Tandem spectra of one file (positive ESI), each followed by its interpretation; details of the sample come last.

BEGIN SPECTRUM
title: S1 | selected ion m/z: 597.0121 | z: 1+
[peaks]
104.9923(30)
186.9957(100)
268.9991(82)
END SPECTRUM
Reads as salt cluster ion (C14H21O14Na8+). Observed at 151 s.

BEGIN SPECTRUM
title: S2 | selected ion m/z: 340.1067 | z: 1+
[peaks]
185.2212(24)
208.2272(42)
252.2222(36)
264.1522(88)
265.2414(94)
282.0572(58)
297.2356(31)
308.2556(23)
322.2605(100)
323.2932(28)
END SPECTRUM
Composition C12H22NO8S+; not identified further. Another ion of the same compound would help confirm this. Observed at 174 s.

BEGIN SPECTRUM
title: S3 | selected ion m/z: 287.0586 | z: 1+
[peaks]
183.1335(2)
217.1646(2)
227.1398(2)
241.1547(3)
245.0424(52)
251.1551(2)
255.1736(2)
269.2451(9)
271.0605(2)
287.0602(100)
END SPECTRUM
Ion formula probably C15H12ClN2O2+. Observed at 184 s.

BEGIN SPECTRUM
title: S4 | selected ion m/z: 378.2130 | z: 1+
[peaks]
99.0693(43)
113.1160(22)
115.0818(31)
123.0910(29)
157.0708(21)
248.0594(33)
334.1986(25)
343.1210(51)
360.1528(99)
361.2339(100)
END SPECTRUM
Ion formula probably C17H32NO8+. A better scan would help confirm this. Some main peaks are unassigned, so the spectrum may be mixed. Observed at 45 s.

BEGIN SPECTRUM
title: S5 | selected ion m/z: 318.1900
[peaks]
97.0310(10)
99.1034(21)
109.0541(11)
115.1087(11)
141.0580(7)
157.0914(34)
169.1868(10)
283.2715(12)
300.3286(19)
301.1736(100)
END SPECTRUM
Composition C15H28NO6+; not identified further. A better scan would help confirm this. Some main peaks are unassigned, so the spectrum may be mixed. Observed at 31 s.

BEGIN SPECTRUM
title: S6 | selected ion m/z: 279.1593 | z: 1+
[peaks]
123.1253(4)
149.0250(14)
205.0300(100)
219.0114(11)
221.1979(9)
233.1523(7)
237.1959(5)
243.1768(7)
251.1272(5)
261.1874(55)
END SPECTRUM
Ion formula probably C16H23O4+. Some main peaks are unassigned, so the spectrum may be mixed. Observed at 72 s.

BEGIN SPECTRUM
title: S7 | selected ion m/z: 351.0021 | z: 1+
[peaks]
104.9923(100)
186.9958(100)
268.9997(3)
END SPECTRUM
Reads as salt cluster ion (C8H12O8Na5+). Observed at 151 s.

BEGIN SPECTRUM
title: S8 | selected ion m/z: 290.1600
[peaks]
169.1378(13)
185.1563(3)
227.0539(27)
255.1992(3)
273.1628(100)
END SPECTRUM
Composition C13H24NO6+; not identified further. A better scan would help confirm this. Some main peaks are unassigned, so the spectrum may be mixed. Observed at 121 s.

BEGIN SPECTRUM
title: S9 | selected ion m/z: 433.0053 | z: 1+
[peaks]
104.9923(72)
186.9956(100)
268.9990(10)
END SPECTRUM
Reads as salt cluster ion (C10H15O10Na6+). Observed at 151 s.

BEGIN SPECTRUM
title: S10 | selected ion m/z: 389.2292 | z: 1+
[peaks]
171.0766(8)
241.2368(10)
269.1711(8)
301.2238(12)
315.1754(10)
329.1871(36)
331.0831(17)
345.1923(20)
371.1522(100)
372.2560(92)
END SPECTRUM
Small ions: 171.0766 C7H11N2O3+. Observed at 49 s.

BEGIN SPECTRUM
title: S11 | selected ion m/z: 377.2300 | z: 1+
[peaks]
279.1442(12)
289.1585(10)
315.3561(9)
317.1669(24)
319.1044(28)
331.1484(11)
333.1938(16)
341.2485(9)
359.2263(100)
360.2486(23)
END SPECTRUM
Ion formula probably C20H34NaO5+. Some main peaks are unassigned, so the spectrum may be mixed. Observed at 105 s.

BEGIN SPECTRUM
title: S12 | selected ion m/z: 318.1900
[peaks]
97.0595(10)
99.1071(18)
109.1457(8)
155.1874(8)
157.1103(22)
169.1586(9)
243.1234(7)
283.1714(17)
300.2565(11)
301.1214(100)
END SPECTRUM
Composition C15H28NO6+; not identified further. A better scan would help confirm this. Some main peaks are unassigned, so the spectrum may be mixed. Observed at 118 s.

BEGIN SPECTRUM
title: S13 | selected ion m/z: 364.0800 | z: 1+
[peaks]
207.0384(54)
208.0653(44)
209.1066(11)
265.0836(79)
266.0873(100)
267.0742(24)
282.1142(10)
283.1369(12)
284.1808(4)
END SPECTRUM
Ranked ion formulas (unconfirmed): C13H19NO9P+ (74% of fragment height). Observed at 174 s.

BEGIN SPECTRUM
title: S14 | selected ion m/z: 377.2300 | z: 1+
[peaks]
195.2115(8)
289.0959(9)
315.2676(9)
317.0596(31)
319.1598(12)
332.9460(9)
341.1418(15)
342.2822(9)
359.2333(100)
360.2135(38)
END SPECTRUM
Ion formula probably C20H34NaO5+. A better scan would help confirm this. Some main peaks are unassigned, so the spectrum may be mixed. Observed at 11 s.

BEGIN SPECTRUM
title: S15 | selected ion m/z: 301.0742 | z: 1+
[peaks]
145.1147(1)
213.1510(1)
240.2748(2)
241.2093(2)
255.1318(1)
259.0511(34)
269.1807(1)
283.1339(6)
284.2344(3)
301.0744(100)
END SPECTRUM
Ion formula probably C16H14ClN2O2+. A better scan would help confirm this. Observed at 186 s.

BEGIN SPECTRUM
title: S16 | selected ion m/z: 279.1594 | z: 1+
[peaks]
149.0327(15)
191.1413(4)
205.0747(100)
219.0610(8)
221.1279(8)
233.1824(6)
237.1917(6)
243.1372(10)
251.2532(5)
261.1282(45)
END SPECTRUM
Composition C16H23O4+; not identified further. A better scan would help confirm this. Some main peaks are unassigned, so the spectrum may be mixed. Observed at 108 s.

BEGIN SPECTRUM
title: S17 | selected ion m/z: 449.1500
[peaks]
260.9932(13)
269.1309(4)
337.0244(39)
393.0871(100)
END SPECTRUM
Ranked ion formulas (unconfirmed): C19H31O8P2+ (89% of fragment height). Mass differences fit C4H8 to 393.0871. Observed at 203 s.

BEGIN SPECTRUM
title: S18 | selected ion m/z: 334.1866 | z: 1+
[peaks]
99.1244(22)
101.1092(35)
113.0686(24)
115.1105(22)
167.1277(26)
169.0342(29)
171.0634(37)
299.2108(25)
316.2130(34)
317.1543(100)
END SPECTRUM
No annotation. Observed at 90 s.

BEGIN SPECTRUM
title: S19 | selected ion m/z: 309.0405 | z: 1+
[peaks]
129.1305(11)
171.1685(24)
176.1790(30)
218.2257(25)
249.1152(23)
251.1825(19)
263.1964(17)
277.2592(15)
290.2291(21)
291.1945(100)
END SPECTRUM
Ion formula probably C15H11ClN2NaO2+. Another ion of the same compound would help confirm this. Observed at 190 s.

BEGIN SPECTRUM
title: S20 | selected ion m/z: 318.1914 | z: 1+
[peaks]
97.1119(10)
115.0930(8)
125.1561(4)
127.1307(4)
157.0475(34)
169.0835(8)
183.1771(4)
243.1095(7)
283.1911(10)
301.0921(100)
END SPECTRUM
Composition C15H28NO6+; not identified further. A better scan would help confirm this. Some main peaks are unassigned, so the spectrum may be mixed. Observed at 67 s.

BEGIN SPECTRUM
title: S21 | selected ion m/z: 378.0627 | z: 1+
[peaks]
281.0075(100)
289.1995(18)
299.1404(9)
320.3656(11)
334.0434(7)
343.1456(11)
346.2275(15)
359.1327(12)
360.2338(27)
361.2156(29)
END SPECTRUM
Composition C12H21KNO8S+; not identified further. Another ion of the same compound would help confirm this. Observed at 173 s.

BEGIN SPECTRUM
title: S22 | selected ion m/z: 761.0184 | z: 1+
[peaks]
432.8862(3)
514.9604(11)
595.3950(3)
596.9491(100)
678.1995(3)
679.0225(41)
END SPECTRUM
Reads as salt cluster ion (C18H27O18Na10+). A better scan would help confirm this. Observed at 163 s.

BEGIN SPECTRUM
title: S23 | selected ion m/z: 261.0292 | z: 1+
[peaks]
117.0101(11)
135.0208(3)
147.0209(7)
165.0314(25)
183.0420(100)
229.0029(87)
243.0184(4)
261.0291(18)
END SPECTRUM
Reads as metal adduct ion. Observed at 137 s.

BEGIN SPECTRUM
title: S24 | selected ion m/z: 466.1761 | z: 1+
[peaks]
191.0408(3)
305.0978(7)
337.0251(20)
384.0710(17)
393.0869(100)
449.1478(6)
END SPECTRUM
Ranked ion formulas (unconfirmed): C28H24N3O4+ (56% of fragment height). If C28H24N3O4+: fragments: 393.0869 C24H13N2O4+, 305.0978 C23H13O+. Observed at 183 s.

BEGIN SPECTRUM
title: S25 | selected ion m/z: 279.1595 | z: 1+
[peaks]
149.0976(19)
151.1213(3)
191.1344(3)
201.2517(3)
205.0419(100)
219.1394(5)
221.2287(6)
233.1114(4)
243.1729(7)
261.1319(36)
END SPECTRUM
Composition C16H23O4+; not identified further. A better scan would help confirm this. Some main peaks are unassigned, so the spectrum may be mixed. Observed at 201 s.

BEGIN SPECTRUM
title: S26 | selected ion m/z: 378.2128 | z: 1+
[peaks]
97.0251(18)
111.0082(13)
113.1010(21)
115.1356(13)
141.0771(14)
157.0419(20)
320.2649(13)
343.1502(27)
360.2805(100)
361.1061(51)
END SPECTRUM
Ion formula probably C17H32NO8+. A better scan would help confirm this. Some main peaks are unassigned, so the spectrum may be mixed. Observed at 83 s.

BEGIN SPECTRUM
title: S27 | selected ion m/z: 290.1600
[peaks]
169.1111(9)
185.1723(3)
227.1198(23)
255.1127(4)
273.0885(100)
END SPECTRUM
Composition C13H24NO6+; not identified further. A better scan would help confirm this. Some main peaks are unassigned, so the spectrum may be mixed. Observed at 48 s.

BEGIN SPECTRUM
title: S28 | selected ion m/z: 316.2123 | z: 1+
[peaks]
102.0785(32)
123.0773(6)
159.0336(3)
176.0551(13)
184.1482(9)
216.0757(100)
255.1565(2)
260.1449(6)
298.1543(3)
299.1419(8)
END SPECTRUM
Composition C16H30NO5+; not identified further. A better scan would help confirm this. Some main peaks are unassigned, so the spectrum may be mixed. Observed at 188 s.

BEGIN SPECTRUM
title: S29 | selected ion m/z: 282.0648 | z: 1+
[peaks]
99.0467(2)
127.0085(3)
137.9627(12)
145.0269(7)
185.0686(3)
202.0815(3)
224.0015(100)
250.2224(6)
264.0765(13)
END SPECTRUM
Ion formula probably C9H16NO7S+. Another ion of the same compound would help confirm this. Some main peaks are unassigned, so the spectrum may be mixed. Observed at 174 s.

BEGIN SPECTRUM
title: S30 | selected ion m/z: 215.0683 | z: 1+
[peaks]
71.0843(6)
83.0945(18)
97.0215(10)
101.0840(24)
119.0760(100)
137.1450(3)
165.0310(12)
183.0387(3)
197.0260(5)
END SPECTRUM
Ion formula probably C11H12NaO3+. A better scan would help confirm this. Some main peaks are unassigned, so the spectrum may be mixed. Observed at 138 s.

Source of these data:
Acquired on: LTQ Velos ETD
Sample: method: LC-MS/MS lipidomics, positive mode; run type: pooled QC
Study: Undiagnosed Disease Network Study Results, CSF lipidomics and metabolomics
